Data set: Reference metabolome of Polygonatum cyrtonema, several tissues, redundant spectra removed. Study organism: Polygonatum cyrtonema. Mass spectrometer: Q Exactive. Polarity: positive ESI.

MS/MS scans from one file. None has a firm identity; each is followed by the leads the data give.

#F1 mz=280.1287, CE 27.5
70.0658:9.1 <C4H8N+>
72.0814:4.4 <C4H10N+>
74.0242:2.2
84.0449:3.0
84.0813:9.3 <C5H10N+>
86.0969:3.4
87.0558:4.4 <C3H7N2O+>
103.0545:5.6 <C8H7+>
120.0808:100.0 <C8H10N+>
129.1021:4.1 <C6H13N2O+>
132.0807:2.6
133.0606:17.5 <C4H9N2O3+>
136.0756:2.6
149.0230:3.3
150.0269:2.9
263.1022:6.5 <C13H15N2O4+ loss of NH3>
280.1276:4.3 <C13H18N3O4+ precursor>
ID: [M+H]+ of C13H17N3O4; a weak lead is Phe-Asn, NC(=O)CC(NC(=O)C(N)Cc1ccccc1)C(=O)O or something close to it. Confidence 0.69.
Candidates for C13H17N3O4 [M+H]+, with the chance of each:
- Phe-Asn, NC(=O)CC(NC(=O)C(N)Cc1ccccc1)C(=O)O: 0.69
- something else: 0.31

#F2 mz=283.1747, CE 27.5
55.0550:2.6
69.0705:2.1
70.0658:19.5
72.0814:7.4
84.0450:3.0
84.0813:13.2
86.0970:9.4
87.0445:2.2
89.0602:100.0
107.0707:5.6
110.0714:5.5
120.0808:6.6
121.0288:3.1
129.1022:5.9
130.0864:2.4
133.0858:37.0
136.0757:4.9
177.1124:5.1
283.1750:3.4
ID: Low-mass fragments fit 133.0858 C6H13O3+, 129.1022 C6H13N2O+, 120.0808 C8H10N+, 110.0714 C5H8N3+, 107.0707 C4H11O3+, 89.0602 C4H9O2+, 86.0970 C5H12N+, 84.0813 C5H10N+, 72.0814 C4H10N+. Formula: undetermined. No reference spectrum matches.

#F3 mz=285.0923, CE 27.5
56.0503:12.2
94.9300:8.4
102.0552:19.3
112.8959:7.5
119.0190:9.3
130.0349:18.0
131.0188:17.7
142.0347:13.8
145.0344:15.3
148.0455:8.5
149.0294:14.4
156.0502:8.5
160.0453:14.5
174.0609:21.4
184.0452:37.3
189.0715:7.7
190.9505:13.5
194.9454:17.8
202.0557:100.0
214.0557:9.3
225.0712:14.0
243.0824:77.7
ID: Precursor loses C2H2O to 243.0824, C2H4O2 to 225.0712. Low-mass fragments fit 102.0552 C4H8NO2+. Formula: undetermined. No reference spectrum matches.

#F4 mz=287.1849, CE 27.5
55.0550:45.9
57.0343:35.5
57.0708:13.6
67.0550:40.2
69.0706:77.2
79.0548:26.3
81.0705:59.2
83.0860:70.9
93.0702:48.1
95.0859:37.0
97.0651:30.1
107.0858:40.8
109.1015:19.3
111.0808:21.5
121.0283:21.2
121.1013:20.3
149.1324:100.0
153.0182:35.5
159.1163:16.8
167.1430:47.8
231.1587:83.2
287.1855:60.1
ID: Low-mass fragments fit 167.1430 C11H19O+, 149.1324 C11H17+, 121.1013 C9H13+, 111.0808 C7H11O+, 109.1015 C8H13+, 107.0858 C8H11+, 97.0651 C6H9O+, 95.0859 C7H11+, 93.0702 C7H9+, 83.0860 C6H11+, 81.0705 C6H9+, 79.0548 C6H7+. Formula: undetermined. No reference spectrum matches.

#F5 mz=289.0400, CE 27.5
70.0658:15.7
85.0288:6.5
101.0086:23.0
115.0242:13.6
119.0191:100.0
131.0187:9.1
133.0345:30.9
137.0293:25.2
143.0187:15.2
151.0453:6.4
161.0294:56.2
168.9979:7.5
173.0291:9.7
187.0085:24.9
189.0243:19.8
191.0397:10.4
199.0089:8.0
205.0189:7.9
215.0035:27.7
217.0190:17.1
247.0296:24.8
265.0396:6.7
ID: Precursor loses C2H2O to 247.0296. Low-mass fragments fit 85.0288 C4H5O2+. Formula: undetermined. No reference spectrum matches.

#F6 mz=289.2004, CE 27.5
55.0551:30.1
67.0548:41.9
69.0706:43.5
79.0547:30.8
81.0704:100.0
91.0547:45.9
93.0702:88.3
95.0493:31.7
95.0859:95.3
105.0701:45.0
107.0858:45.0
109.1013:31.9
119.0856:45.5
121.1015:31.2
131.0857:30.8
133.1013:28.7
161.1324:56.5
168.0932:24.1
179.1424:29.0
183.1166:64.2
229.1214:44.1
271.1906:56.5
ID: Precursor loses H2O to 271.1906. Low-mass fragments fit 161.1324 C12H17+, 133.1013 C10H13+, 131.0857 C10H11+, 121.1015 C9H13+, 119.0856 C9H11+, 109.1013 C8H13+, 107.0858 C8H11+, 105.0701 C8H9+, 95.0859 C7H11+, 93.0702 C7H9+, 91.0547 C7H7+, 81.0704 C6H9+, 79.0547 C6H7+, 67.0548 C5H7+. Formula: undetermined. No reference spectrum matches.

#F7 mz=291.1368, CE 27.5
55.0550:15.2 <C4H7+>
57.0707:20.9 <C4H9+>
67.0549:6.9 <C5H7+>
69.0706:6.9 <C5H9+>
70.0658:5.7 <C4H8N+>
81.0704:12.8 <C6H9+>
84.0813:4.5 <C5H10N+>
85.0111:6.5 <C4H5S+>
87.0809:100.0 <C5H11O+>
93.0703:6.1 <C7H9+>
95.0859:9.6 <C7H11+>
102.0375:8.1 <C4H8NS+>
102.0553:12.9 <C4H8NO2+>
105.0700:5.3 <C8H9+>
107.0857:5.6 <C8H11+>
109.1014:5.4 <C8H13+>
121.1014:4.5 <C9H13+>
130.0863:5.0 <C6H12NO2+>
205.0641:13.5 <C7H13N2O3S+ loss of C5H10O>
216.0686:8.7 <C9H14NO3S+ loss of C3H9NO>
259.1109:48.3 <C11H19N2O3S+ loss of CH4O>
291.1365:10.1 <C12H23N2O4S+ precursor>
ID: Tentative composition C12H23N2O4S+. Confidence 0.78.

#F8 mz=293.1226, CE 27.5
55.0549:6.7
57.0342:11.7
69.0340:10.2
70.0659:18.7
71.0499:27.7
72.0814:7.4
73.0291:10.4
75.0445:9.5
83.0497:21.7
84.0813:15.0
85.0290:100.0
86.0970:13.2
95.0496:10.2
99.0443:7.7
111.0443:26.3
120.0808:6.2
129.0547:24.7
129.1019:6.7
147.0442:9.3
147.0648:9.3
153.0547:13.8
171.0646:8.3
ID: Low-mass fragments fit 153.0547 C8H9O3+, 129.0547 C6H9O3+, 120.0808 C8H10N+, 111.0443 C6H7O2+, 99.0443 C5H7O2+, 95.0496 C6H7O+, 86.0970 C5H12N+, 85.0290 C4H5O2+, 84.0813 C5H10N+, 83.0497 C5H7O+, 75.0445 C3H7O2+, 73.0291 C3H5O2+, 72.0814 C4H10N+, 69.0340 C4H5O+. Formula: undetermined. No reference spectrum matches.
